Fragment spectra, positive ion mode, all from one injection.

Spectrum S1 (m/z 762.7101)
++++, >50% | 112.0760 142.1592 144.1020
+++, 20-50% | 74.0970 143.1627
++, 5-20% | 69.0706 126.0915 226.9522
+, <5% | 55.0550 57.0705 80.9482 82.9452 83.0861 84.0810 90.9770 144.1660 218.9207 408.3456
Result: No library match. No formula scored well. Fragments with one fitting formula: 144.1020 C7H14NO2+, 142.1592 C9H20N+, 126.0915 C7H12NO+, 112.0760 C6H10NO+, 74.0970 C4H12N+, 69.0706 C5H9+. tR 12.8 min.

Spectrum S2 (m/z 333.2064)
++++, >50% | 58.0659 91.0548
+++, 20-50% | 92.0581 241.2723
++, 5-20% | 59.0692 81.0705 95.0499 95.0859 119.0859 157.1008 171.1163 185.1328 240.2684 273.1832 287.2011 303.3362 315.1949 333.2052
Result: C20H29O4+; most likely C20H28O4 as [M+H]+. No structure assigned. tR 9.4 min.

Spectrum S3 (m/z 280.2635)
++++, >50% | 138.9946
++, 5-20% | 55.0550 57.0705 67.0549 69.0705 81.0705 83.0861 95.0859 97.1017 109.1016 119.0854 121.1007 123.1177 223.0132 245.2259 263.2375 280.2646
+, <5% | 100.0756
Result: Composition C18H34NO+; not identified further. tR 9.6 min.

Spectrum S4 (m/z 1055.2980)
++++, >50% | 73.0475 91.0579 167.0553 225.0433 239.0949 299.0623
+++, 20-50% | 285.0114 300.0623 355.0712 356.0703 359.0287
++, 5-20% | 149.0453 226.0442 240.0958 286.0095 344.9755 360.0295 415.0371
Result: Likely siloxane background ion. Estimated probability 0.95. tR 12.6 min.

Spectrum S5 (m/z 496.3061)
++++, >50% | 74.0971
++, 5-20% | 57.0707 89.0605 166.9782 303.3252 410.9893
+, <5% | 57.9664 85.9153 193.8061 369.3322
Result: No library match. Candidate ion formulas, none certain: C30H42NO5+ (score 0.09, explains 32%). Fragments with one fitting formula: 74.0971 C4H12N+. tR 9.7 min.

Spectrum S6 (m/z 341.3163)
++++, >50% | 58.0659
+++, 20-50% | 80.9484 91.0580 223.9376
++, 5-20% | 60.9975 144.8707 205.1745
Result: Tentative composition C20H41N2O2+. A better scan would help confirm this. tR 10.6 min.

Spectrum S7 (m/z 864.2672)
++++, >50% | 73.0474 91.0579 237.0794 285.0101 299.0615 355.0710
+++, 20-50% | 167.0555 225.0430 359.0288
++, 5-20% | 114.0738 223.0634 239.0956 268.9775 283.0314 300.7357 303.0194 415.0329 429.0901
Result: Likely siloxane background ion. Estimated probability 0.95. tR 12.2 min.

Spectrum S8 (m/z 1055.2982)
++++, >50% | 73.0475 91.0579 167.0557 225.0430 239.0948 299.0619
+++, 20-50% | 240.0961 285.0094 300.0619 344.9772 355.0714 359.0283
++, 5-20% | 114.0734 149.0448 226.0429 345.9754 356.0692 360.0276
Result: Likely siloxane background ion. Estimated probability 0.95. tR 12.9 min.

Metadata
Source given for the study: environmental samples
Acquired on: Q Exactive
Study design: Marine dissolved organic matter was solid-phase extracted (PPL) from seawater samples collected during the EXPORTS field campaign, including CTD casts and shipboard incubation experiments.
Setting: shipboard incubation experiment
Material: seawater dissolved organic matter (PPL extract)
Method: LC-MS/MS positive mode, Q Exactive
Dataset: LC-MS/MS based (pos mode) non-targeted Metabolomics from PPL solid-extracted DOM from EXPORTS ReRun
